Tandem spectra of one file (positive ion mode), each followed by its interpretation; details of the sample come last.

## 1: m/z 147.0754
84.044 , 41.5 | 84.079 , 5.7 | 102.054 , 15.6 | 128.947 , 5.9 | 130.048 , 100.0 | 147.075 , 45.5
Mass differences fit NH3 to 130.048, CH3NO to 102.054. No confident formula. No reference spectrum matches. Elutes at 0.3 min.

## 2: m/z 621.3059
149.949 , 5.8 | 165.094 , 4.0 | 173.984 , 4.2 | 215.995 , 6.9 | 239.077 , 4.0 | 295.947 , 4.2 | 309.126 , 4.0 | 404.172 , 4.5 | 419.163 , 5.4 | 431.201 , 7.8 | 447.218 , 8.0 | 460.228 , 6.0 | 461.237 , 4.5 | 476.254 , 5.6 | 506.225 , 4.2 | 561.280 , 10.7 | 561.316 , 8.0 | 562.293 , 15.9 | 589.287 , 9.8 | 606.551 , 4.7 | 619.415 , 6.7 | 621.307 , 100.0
Best ion formula, uncertain: C37H41N4O5+. Elutes at 11.4 min.
Annotated peaks: 239.077: C9H11N4O4+; 309.126: C23H17O+; 419.163: C29H23O3+; 431.201: C31H27O2+; 460.228: C32H30NO2+; 506.225: C35H28N3O+; 561.280: C35H37N4O3+ (C2H4O2 lost); 621.307: C37H41N4O5+ precursor

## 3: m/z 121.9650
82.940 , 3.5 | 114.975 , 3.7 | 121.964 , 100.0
Likely inorganic or metal-containing ion. This scan alone may not settle the call. Elutes at 12.1 min.

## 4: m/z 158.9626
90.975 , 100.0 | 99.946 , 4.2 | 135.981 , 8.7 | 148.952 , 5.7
Likely inorganic or metal-containing ion. This scan alone may not settle the call. Elutes at 14.6 min.

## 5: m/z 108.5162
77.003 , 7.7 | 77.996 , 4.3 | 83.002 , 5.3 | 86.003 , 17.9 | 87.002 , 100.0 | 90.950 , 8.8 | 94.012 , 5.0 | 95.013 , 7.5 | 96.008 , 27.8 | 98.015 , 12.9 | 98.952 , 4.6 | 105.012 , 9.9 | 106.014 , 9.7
No confident formula. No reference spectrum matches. Elutes at 14.7 min.

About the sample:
Organism: Citrus sinensis
Mass spectrometer: maXis 4G
Study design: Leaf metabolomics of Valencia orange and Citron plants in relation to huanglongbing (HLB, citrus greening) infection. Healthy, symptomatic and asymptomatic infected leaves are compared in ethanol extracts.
Sample: strain: Valencia orange; material: leaf; extract: ethanol
Data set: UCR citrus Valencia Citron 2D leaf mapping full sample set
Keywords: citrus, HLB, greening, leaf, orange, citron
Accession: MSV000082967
